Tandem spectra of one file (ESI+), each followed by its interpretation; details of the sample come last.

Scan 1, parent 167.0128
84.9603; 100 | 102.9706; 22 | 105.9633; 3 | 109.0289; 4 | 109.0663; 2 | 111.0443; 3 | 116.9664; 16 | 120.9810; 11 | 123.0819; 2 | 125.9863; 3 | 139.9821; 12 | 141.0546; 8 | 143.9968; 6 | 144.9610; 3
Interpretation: Reads as inorganic or metal-containing ion. RT = 1.4 min

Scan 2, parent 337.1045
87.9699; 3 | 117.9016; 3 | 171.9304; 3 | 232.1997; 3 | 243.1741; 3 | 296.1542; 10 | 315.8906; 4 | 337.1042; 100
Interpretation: The ion is C18H18NaO5+. This ion alone may not settle the call. RT = 1.4 min

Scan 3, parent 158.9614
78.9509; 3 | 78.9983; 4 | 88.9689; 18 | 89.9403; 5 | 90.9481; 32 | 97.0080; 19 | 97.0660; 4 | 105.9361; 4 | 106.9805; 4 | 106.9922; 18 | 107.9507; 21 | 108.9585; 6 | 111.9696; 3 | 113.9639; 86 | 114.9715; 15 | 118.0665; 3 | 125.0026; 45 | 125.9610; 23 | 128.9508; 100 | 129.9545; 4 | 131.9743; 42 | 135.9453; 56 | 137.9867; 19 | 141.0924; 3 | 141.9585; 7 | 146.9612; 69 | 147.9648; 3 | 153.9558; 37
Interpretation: Reads as inorganic or metal-containing ion. RT = 1.4 min

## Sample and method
Organism or sample type: Homo sapiens
Acquired on: Q Exactive
Preparation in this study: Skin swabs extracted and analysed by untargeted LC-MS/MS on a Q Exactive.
Material: skin swab
Project: MS Person Group 2
